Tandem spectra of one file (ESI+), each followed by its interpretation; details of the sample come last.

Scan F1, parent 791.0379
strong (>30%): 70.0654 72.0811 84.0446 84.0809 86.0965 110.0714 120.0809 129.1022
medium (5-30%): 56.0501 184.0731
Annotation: Small ions: 129.1022 C6H13N2O+, 120.0809 C8H10N+, 110.0714 C5H8N3+, 86.0965 C5H12N+, 84.0809 C5H10N+, 84.0446 C4H6NO+, 72.0811 C4H10N+, 70.0654 C4H8N+, 56.0501 C3H6N+. Commonly read as 120.0809 (phenylalanine immonium), 110.0714 (histidine immonium), 84.0809 (lysine or pipecolate immonium), though other structures fit. Formula: undetermined. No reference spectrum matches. Eluted at 5.2 min.

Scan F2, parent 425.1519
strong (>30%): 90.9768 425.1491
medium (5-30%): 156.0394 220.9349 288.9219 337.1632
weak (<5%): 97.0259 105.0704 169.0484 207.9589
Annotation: Small ions: 105.0704 C8H9+. Formula: undetermined. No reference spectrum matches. Eluted at 5.5 min.

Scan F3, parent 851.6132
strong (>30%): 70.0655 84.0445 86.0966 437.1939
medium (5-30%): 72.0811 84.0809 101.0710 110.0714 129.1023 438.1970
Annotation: Small ions: 129.1023 C6H13N2O+, 110.0714 C5H8N3+, 101.0710 C4H9N2O+, 86.0966 C5H12N+, 84.0809 C5H10N+, 84.0445 C4H6NO+, 72.0811 C4H10N+, 70.0655 C4H8N+. Commonly read as 84.0809 (lysine or pipecolate immonium), 84.0445 (glutamate or glutamine fragment), 70.0655 (proline immonium), though other structures fit. Formula: undetermined. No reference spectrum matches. Eluted at 5.5 min.

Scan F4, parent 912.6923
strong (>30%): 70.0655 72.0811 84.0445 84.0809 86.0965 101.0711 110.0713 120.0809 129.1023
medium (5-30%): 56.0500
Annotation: Small ions: 129.1023 C6H13N2O+, 120.0809 C8H10N+, 110.0713 C5H8N3+, 101.0711 C4H9N2O+, 86.0965 C5H12N+, 84.0809 C5H10N+, 84.0445 C4H6NO+, 72.0811 C4H10N+, 70.0655 C4H8N+, 56.0500 C3H6N+. Commonly read as 120.0809 (phenylalanine immonium), 110.0713 (histidine immonium), 84.0809 (lysine or pipecolate immonium), though other structures fit. Formula: undetermined. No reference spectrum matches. Eluted at 5.5 min.

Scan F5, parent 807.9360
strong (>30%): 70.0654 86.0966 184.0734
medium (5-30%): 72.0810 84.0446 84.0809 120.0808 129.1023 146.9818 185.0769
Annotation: Small ions: 129.1023 C6H13N2O+, 120.0808 C8H10N+, 86.0966 C5H12N+, 84.0809 C5H10N+, 84.0446 C4H6NO+, 72.0810 C4H10N+, 70.0654 C4H8N+. Commonly read as 84.0809 (lysine or pipecolate immonium), 84.0446 (glutamate or glutamine fragment), 70.0654 (proline immonium), though other structures fit. Formula: undetermined. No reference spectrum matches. Eluted at 5.6 min.

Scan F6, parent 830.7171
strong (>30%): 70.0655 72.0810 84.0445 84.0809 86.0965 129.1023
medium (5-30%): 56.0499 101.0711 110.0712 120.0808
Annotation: Small ions: 129.1023 C6H13N2O+, 120.0808 C8H10N+, 110.0712 C5H8N3+, 101.0711 C4H9N2O+, 86.0965 C5H12N+, 84.0809 C5H10N+, 84.0445 C4H6NO+, 72.0810 C4H10N+, 70.0655 C4H8N+, 56.0499 C3H6N+. Commonly read as 120.0808 (phenylalanine immonium), 110.0712 (histidine immonium), 84.0809 (lysine or pipecolate immonium), though other structures fit. Formula: undetermined. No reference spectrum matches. Eluted at 5.6 min.

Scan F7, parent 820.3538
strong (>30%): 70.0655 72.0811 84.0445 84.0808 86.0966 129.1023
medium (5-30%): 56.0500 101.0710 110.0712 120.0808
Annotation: Small ions: 129.1023 C6H13N2O+, 120.0808 C8H10N+, 110.0712 C5H8N3+, 101.0710 C4H9N2O+, 86.0966 C5H12N+, 84.0808 C5H10N+, 84.0445 C4H6NO+, 72.0811 C4H10N+, 70.0655 C4H8N+, 56.0500 C3H6N+. Commonly read as 120.0808 (phenylalanine immonium), 110.0712 (histidine immonium), 84.0808 (lysine or pipecolate immonium), though other structures fit. Formula: undetermined. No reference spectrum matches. Eluted at 5.7 min.

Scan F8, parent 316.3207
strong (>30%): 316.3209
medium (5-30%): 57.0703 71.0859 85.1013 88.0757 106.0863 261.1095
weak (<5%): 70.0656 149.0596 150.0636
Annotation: The ion is C19H42NO2+. Estimated probability 1.00. Eluted at 5.8 min.
Assigned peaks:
- 316.3209 C19H42NO2+ (precursor)
- 85.1013 C6H13+
- 71.0859 C5H11+
- 57.0703 C4H9+

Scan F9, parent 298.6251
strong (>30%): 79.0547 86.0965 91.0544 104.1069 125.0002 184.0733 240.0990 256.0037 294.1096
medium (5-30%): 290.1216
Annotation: Small ions: 91.0544 C7H7+, 86.0965 C5H12N+, 79.0547 C6H7+. Commonly read as 91.0544 (benzyl or tropylium), though other structures fit. Formula: undetermined. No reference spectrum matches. Eluted at 5.8 min.

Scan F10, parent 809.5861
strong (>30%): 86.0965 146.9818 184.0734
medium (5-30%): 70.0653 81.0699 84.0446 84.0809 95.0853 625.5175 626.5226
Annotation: Tentatively the lipid PC 36:2 (C44H84NO8P, [M+Na]+). What was isolated is the M+1 isotope of that ion. Estimated probability 0.52. Eluted at 5.9 min.

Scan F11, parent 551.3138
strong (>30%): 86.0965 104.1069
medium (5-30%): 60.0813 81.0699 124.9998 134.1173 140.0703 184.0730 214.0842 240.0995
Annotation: Small ions: 134.1173 C6H16NO2+, 104.1069 C5H14NO+, 86.0965 C5H12N+, 81.0699 C6H9+, 60.0813 C3H10N+. Commonly read as 104.1069 (choline), though other structures fit. Formula: undetermined. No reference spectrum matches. Eluted at 6.0 min.

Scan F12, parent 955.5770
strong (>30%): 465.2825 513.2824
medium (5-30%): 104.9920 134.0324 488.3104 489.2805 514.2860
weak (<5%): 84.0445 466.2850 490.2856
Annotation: Tentative composition C52H84NaO14+. This ion alone may not settle the call. Estimated probability 0.69. Eluted at 6.7 min.
Assigned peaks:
- 513.2824 C28H42NaO7+
- 465.2825 C24H42NaO7+

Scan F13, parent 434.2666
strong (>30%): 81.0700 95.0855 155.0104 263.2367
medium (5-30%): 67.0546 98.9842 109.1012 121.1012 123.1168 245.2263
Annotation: Tentative composition C21H41NO6P+. Estimated probability 0.53. Eluted at 6.7 min.
Assigned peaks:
- 263.2367 C18H31O+
- 245.2263 C18H29+
- 155.0104 C3H8O5P+
- 123.1168 C9H15+
- 121.1012 C9H13+
- 109.1012 C8H13+
- 98.9842 H4O4P+
- 95.0855 C7H11+
- 81.0700 C6H9+
- 67.0546 C5H7+
Chance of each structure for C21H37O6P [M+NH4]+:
- CPA(18:2(9Z,12Z)/0:0), CCCCCC=CCC=CCCCCCCCC(=O)OCC1COP(=O)(O)O1, p=44%
- other, p=56%

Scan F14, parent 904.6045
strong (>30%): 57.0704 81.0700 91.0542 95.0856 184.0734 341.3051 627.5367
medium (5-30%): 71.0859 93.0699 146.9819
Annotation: Small ions: 95.0856 C7H11+, 93.0699 C7H9+, 91.0542 C7H7+, 81.0700 C6H9+, 71.0859 C5H11+, 57.0704 C4H9+. Commonly read as 91.0542 (benzyl or tropylium), though other structures fit. Formula: undetermined. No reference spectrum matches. Eluted at 6.8 min.

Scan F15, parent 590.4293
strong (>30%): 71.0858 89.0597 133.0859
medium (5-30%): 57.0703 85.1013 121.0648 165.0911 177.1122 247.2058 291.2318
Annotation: Tentatively CCCCCCCCCc1ccc(OCCOCCOCCOCCOCCOCCOCCOCCO)cc1 or a related isomer (C31H56O9, [M+NH4]+). Class: Phenol ethers. Estimated probability 0.53. Eluted at 6.9 min.
Assigned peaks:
- 291.2318 C19H31O2+
- 247.2058 C17H27O+
- 165.0911 C10H13O2+
- 121.0648 C8H9O+
- 85.1013 C6H13+
- 71.0858 C5H11+
- 57.0703 C4H9+
Chance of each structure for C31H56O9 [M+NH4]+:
- CCCCCCCCCc1ccc(OCCOCCOCCOCCOCCOCCOCCOCCO)cc1, p=36%
- CCCCCCC(C)(C)c1ccc(OCCOCCOCCOCCOCCOCCOCCOCCO)cc1, p=7%
- CCC(C)CCC(CC)c1ccc(OCCOCCOCCOCCOCCOCCOCCOCCO)cc1, p=3%
- other, p=54%

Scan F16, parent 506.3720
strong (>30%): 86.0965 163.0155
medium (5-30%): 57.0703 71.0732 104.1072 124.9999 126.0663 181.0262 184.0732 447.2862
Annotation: Small ions: 126.0663 C5H8N3O+, 104.1072 C5H14NO+, 86.0965 C5H12N+, 57.0703 C4H9+. Formula: undetermined. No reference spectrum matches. Eluted at 6.9 min.

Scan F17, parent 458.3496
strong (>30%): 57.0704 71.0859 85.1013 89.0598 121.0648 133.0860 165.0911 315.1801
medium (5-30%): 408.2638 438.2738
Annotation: Tentatively CCCCCCCCCc1ccc(OCCOCCOCCOCCOCCO)cc1 or a related isomer (C25H44O6, [M+NH4]+). Class: Benzene and substituted derivatives. Estimated probability 0.51. Eluted at 6.9 min.
Assigned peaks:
- 315.1801 C16H27O6+
- 165.0911 C10H13O2+
- 121.0648 C8H9O+
- 85.1013 C6H13+
- 71.0859 C5H11+
- 57.0704 C4H9+
Chance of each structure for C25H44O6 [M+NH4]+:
- CCCCCCC(C)(C)c1ccc(OCCOCCOCCOCCOCCO)cc1, p=28%
- CCCCCCCCCc1ccc(OCCOCCOCCOCCOCCO)cc1, p=14%
- other, p=58%

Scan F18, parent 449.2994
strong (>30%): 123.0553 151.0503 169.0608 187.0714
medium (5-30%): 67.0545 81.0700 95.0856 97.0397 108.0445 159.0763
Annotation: Small ions: 169.0608 C7H9N2O3+, 159.0763 C6H11N2O3+, 123.0553 C6H7N2O+, 108.0445 C6H6NO+, 97.0397 C4H5N2O+, 95.0856 C7H11+, 81.0700 C6H9+, 67.0545 C5H7+. Tentative formulas, best first: C25H41N2O5+ (100% of fragment height). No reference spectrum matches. Eluted at 7.0 min.

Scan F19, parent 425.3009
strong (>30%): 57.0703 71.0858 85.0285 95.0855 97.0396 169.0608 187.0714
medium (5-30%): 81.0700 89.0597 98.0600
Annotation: Small ions: 169.0608 C7H9N2O3+, 98.0600 C5H8NO+, 97.0396 C4H5N2O+, 95.0855 C7H11+, 89.0597 C4H9O2+, 85.0285 C4H5O2+, 81.0700 C6H9+, 71.0858 C5H11+, 57.0703 C4H9+. Commonly read as 89.0597 (polyethylene glycol unit), though other structures fit. Formula: undetermined. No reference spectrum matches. Eluted at 7.0 min.

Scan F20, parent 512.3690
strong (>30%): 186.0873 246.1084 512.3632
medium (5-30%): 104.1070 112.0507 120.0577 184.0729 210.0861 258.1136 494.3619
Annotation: Tentative formulas, best first: C27H50N3O6+ (88% of fragment height). The first would be C27H49N3O6 as [M+H]+. Assuming C27H50N3O6+: fragment formulas: 258.1136 C15H16NO3+, 246.1084 C9H16N3O5+, 186.0873 C7H12N3O3+, 112.0507 C4H6N3O+, 104.1070 C5H14NO+. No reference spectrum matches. Eluted at 7.4 min.

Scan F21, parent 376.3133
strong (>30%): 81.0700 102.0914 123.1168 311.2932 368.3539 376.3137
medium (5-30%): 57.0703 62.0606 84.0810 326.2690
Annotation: Small ions: 123.1168 C9H15+, 102.0914 C5H12NO+, 84.0810 C5H10N+, 81.0700 C6H9+, 62.0606 C2H8NO+, 57.0703 C4H9+. Formula: undetermined. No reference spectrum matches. Eluted at 7.5 min.

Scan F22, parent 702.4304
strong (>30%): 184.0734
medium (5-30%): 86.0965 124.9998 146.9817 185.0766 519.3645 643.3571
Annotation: The ion is C34H66NNaO10P+. Class: Glycerophospholipids. A better scan would help confirm this. Estimated probability 0.92. Eluted at 7.6 min.
Assigned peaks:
- 643.3571 C31H57NaO10P+ loss of C3H9N
- 519.3645 C29H52NaO6+
- 146.9817 C2H5NaO4P+
- 86.0965 C5H12N+

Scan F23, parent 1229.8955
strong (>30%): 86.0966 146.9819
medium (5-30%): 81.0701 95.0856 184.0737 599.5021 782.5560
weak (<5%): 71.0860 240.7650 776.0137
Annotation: Small ions: 95.0856 C7H11+, 86.0966 C5H12N+, 81.0701 C6H9+. Formula: undetermined. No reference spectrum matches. Eluted at 7.7 min.

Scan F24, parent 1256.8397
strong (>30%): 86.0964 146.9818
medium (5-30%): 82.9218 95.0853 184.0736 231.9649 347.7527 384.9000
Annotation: Small ions: 95.0853 C7H11+, 86.0964 C5H12N+. Formula: undetermined. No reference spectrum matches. Eluted at 8.0 min.

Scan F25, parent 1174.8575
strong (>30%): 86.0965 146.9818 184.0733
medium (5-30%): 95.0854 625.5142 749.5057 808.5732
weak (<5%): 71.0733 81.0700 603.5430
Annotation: Small ions: 95.0854 C7H11+, 86.0965 C5H12N+. Formula: undetermined. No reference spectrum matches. Eluted at 8.2 min.

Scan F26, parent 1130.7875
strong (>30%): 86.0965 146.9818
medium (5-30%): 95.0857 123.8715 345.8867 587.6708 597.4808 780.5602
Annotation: Small ions: 95.0857 C7H11+, 86.0965 C5H12N+. Commonly read as 86.0965 (leucine or isoleucine immonium), though other structures fit. Formula: undetermined. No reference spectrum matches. Eluted at 8.5 min.
